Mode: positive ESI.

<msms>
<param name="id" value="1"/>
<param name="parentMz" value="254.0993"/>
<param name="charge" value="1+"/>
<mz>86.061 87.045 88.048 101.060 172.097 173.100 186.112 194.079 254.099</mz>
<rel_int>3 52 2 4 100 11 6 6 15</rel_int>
<assignment>"" "C4H7O2+" "" "C5H9O2+" "C8H14NO3+ (C2H3NaO2 lost)" "" "C9H16NO3+ (CHNaO2 lost)" "C8H13NNaO3+ (C2H4O2 lost)" "precursor"</assignment>
</msms>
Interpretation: [M+Na]+ of C10H17NO5; best candidate, uncertain: 2-[acetyl(2-acetyloxyethyl)amino]ethyl acetate, CC(=O)OCCN(CCOC(C)=O)C(C)=O. tR 431 s.
Chance of each structure for C10H17NO5 [M+Na]+: 2-[acetyl(2-acetyloxyethyl)amino]ethyl acetate, CC(=O)OCCN(CCOC(C)=O)C(C)=O 65%; none of these 35%

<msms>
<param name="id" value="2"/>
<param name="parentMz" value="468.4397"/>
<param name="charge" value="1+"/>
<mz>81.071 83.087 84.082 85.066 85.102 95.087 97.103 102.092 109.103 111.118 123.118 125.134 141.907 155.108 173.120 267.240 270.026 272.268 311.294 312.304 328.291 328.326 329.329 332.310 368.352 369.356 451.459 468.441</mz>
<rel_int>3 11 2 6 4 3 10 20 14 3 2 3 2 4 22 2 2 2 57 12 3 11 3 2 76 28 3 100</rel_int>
<assignment>"C6H9+" "" "" "C5H9O+" "" "C7H11+" "" "C5H12NO+" "" "C8H15+" "" "" "" "" "" "" "" "" "C20H39O2+" "" "" "" "" "" "C23H46NO2+" "" "" "precursor"</assignment>
</msms>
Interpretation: Ion formula probably C29H58NO3+. This scan alone may not settle the call. tR 416 s.
Chance of each structure for C29H57NO3 [M+H]+: CCCCCCCCCCCCCCCCCC(=O)OCCN1C(C)(C)CC(O)CC1(C)C 24%; none of these 76%

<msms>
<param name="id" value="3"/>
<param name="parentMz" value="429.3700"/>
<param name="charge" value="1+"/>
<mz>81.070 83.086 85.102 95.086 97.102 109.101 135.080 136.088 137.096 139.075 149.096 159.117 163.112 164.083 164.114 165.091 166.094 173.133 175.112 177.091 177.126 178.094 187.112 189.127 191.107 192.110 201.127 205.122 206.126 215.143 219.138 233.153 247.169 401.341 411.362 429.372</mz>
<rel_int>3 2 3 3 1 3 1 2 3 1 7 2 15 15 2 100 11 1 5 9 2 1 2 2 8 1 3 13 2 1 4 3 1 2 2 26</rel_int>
<assignment>"" "" "" "" "" "" "" "" "" "" "C10H13O+" "" "C11H15O+" "C10H12O2+•" "" "C10H13O2+" "" "" "C12H15O+" "C11H13O2+" "" "" "" "" "C12H15O2+" "" "" "C13H17O2+" "" "" "C14H19O2+" "" "" "" "" "precursor"</assignment>
</msms>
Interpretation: Ion C29H49O2+, likely [M+H]+ of C29H48O2; structure open. Class: Prenol lipids. tR 430 s.
Chance of each structure for C29H48O2 [M+H]+: C=C(C)CCCC(C)CCCC(C)CCCC1(C)CCc2c(C)c(O)c(C)c(C)c2O1 30%; C=C(C)C(CCC(C)CCCC(C)C)CCC1(C)CCc2c(C)c(O)c(C)c(C)c2O1 3%; none of these 67%

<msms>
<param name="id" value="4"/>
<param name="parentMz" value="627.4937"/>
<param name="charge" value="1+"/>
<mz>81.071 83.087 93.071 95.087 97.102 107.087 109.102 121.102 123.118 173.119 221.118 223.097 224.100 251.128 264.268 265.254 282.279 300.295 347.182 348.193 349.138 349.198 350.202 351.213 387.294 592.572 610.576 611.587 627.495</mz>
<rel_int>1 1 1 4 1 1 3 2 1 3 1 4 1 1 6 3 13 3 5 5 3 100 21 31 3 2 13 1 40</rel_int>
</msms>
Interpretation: Ranked ion formulas (unconfirmed): C35H67N2O7+ (score 0.24, explains 54%). tR 419 s.

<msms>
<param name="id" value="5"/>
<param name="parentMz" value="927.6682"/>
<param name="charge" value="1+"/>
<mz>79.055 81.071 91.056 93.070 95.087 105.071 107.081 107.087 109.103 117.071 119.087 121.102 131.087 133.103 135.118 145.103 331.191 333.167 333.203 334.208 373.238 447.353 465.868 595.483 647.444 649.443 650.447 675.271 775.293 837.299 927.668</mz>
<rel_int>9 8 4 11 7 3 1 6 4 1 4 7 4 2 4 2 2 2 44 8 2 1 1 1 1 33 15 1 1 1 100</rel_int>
<assignment>"C6H7+" "C6H9+" "" "C7H9+" "" "C8H9+" "" "" "" "" "" "C9H13+" "" "" "" "" "C20H27O4+" "C17H26NaO5+" "C18H30NaO4+" "" "" "" "" "" "" "C39H62NaO6+" "" "" "" "" "precursor"</assignment>
</msms>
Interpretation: Ion formula probably C57H92NaO8+. tR 411 s.

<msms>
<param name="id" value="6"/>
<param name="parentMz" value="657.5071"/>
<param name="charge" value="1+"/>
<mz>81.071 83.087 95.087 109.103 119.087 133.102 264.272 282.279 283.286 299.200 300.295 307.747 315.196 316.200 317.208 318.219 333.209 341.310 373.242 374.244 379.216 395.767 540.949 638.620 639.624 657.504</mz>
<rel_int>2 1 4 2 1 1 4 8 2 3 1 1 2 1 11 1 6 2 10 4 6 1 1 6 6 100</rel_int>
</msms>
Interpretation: Ion formula probably C39H70NaO6+. This scan alone may not settle the call. tR 420 s.

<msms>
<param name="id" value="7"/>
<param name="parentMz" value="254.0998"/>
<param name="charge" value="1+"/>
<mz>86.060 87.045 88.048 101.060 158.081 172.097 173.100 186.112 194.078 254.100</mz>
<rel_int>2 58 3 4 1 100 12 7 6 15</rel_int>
<assignment>"" "C4H7O2+" "" "C5H9O2+" "" "C8H14NO3+ (C2H3NaO2 lost)" "" "C9H16NO3+ (CHNaO2 lost)" "C8H13NNaO3+ (C2H4O2 lost)" "precursor"</assignment>
</msms>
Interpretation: [M+Na]+ of C10H17NO5; best candidate, uncertain: 2-[acetyl(2-acetyloxyethyl)amino]ethyl acetate, CC(=O)OCCN(CCOC(C)=O)C(C)=O. Class: Carboxylic acids and derivatives. tR 408 s.
Chance of each structure for C10H17NO5 [M+Na]+: 2-[acetyl(2-acetyloxyethyl)amino]ethyl acetate, CC(=O)OCCN(CCOC(C)=O)C(C)=O 65%; none of these 35%

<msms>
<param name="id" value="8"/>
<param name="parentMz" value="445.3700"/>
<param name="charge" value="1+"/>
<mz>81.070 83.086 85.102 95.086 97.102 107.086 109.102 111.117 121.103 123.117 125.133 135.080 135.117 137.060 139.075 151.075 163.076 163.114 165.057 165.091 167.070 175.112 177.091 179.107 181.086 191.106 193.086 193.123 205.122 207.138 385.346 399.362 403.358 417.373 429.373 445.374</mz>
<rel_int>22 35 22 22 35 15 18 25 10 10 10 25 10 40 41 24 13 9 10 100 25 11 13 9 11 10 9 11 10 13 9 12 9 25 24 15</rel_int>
<assignment>"C6H9+" "C6H11+" "C6H13+" "C7H11+" "C7H13+" "C8H11+" "C8H13+" "C8H15+" "" "C9H15+" "C9H17+" "C9H11O+" "C10H15+" "C8H9O2+" "C8H11O2+" "C9H11O2+" "C10H11O2+" "" "" "C10H13O2+" "C9H11O3+" "C12H15O+" "C11H13O2+" "C11H15O2+" "C10H13O3+" "C12H15O2+" "C11H13O3+" "C12H17O2+" "C13H17O2+" "C13H19O2+" "C27H45O+ (C2H4O2 lost)" "C28H47O+ (CH2O2 lost)" "C27H47O2+ (C2H2O lost)" "C28H49O2+ (CO lost)" "" ""</assignment>
</msms>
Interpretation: Ion formula probably C29H49O3+. This scan alone may not settle the call. tR 430 s.

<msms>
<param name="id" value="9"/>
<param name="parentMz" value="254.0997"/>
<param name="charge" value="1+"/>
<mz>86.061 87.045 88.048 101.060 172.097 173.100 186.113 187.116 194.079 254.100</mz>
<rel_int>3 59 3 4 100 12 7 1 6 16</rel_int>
<assignment>"" "C4H7O2+" "" "" "C8H14NO3+ (C2H3NaO2 lost)" "" "C9H16NO3+ (CHNaO2 lost)" "" "C8H13NNaO3+ (C2H4O2 lost)" "precursor"</assignment>
</msms>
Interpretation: [M+Na]+ of C10H17NO5; best candidate, uncertain: 2-[acetyl(2-acetyloxyethyl)amino]ethyl acetate, CC(=O)OCCN(CCOC(C)=O)C(C)=O. Class: Carboxylic acids and derivatives. tR 425 s.
Chance of each structure for C10H17NO5 [M+Na]+: 2-[acetyl(2-acetyloxyethyl)amino]ethyl acetate, CC(=O)OCCN(CCOC(C)=O)C(C)=O 65%; none of these 35%

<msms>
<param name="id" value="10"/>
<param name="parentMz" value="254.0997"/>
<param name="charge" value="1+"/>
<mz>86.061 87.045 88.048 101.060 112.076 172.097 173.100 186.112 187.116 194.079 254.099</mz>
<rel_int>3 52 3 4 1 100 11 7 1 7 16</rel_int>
<assignment>"" "C4H7O2+" "" "" "" "C8H14NO3+ (C2H3NaO2 lost)" "" "C9H16NO3+ (CHNaO2 lost)" "" "C8H13NNaO3+ (C2H4O2 lost)" "precursor"</assignment>
</msms>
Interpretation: [M+Na]+ of C10H17NO5; best candidate, uncertain: 2-[acetyl(2-acetyloxyethyl)amino]ethyl acetate, CC(=O)OCCN(CCOC(C)=O)C(C)=O. Class: Carboxylic acids and derivatives. tR 419 s.
Chance of each structure for C10H17NO5 [M+Na]+: 2-[acetyl(2-acetyloxyethyl)amino]ethyl acetate, CC(=O)OCCN(CCOC(C)=O)C(C)=O 65%; none of these 35%

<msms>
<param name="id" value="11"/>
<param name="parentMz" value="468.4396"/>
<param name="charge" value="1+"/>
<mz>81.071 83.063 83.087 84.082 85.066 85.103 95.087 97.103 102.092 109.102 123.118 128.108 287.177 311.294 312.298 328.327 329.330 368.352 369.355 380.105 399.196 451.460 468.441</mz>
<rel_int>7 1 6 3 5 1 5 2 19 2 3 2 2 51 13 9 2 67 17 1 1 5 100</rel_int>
<assignment>"" "" "" "" "" "" "" "" "C5H12NO+" "" "" "" "" "C20H39O2+" "" "" "" "C23H46NO2+" "" "" "" "" "precursor"</assignment>
</msms>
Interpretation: Ion formula probably C29H58NO3+. This scan alone may not settle the call. tR 422 s.
Chance of each structure for C29H57NO3 [M+H]+: CCCCCCCCCCCCCCCCCC(=O)OCCN1C(C)(C)CC(O)CC1(C)C 15%; none of these 85%

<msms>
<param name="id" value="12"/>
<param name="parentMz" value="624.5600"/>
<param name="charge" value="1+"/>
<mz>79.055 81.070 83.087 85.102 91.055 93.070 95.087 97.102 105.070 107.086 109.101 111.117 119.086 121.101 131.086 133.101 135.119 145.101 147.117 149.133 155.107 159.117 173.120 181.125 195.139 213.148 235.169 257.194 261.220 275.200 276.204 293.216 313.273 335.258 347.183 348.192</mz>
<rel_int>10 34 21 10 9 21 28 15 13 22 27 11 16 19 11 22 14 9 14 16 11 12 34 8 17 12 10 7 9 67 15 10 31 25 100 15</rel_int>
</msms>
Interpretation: By mass alone: 159.117 C12H15+, 149.133 C11H17+, 147.117 C11H15+, 145.101 C11H13+, 133.101 C10H13+, 131.086 C10H11+, 121.101 C9H13+, 119.086 C9H11+, 111.117 C8H15+, 109.101 C8H13+, 107.086 C8H11+, 105.070 C8H9+, 97.102 C7H13+, 93.070 C7H9+, 91.055 C7H7+, 85.102 C6H13+, 81.070 C6H9+, 79.055 C6H7+. tR 406 s.

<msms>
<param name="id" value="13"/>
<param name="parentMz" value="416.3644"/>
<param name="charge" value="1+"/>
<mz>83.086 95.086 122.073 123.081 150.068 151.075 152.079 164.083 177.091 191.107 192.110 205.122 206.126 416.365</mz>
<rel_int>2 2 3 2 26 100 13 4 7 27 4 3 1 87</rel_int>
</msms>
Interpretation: Ranked ion formulas (unconfirmed): C24H51NO2P+ (score 0.11, explains 83%). tR 417 s.

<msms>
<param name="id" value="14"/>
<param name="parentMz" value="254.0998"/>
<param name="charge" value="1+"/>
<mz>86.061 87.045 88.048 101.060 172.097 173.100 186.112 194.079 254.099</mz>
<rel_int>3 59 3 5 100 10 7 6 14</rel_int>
<assignment>"" "C4H7O2+" "" "C5H9O2+" "C8H14NO3+ (C2H3NaO2 lost)" "" "C9H16NO3+ (CHNaO2 lost)" "C8H13NNaO3+ (C2H4O2 lost)" "precursor"</assignment>
</msms>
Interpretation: [M+Na]+ of C10H17NO5; best candidate, uncertain: 2-[acetyl(2-acetyloxyethyl)amino]ethyl acetate, CC(=O)OCCN(CCOC(C)=O)C(C)=O. Class: Carboxylic acids and derivatives. tR 414 s.
Chance of each structure for C10H17NO5 [M+Na]+: 2-[acetyl(2-acetyloxyethyl)amino]ethyl acetate, CC(=O)OCCN(CCOC(C)=O)C(C)=O 65%; none of these 35%

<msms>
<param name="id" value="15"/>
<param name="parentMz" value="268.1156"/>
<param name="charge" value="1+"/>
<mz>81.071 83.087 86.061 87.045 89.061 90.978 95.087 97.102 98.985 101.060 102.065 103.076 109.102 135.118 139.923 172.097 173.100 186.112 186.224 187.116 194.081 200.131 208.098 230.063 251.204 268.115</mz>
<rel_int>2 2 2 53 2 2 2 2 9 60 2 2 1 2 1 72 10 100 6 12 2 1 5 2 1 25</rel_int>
<assignment>"" "" "" "C4H7O2+" "" "" "" "" "" "C5H9O2+" "" "" "" "" "" "C8H14NO3+ (C3H5NaO2 lost)" "" "C9H16NO3+ (C2H3NaO2 lost)" "" "" "" "" "C11H14NO3+ (H5NaO2 lost)" "" "" "precursor"</assignment>
</msms>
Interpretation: Ion C11H19NNaO5+, likely [M+Na]+ of C11H19NO5; structure open. Another ion of the same compound would help confirm this. tR 421 s.

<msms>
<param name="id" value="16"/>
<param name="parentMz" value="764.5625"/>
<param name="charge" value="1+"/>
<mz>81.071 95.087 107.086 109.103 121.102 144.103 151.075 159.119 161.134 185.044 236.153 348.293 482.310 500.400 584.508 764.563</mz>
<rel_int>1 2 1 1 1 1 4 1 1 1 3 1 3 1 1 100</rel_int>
<assignment>"" "" "C8H11+" "" "C9H13+" "C7H14NO2+" "C9H11O2+" "" "C12H17+" "C8H9O5+" "" "" "" "" "" "precursor"</assignment>
</msms>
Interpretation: Probably HexCer 36:2;O3, C42H79NO9, as [M+Na]+. This scan alone may not settle the call. tR 413 s.

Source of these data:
Species: Zea mays
MS platform: Q-Exactive
Method: Q-Exactive LC-MS/MS
Health: healthy
Project: 3D-Maize I
MassIVE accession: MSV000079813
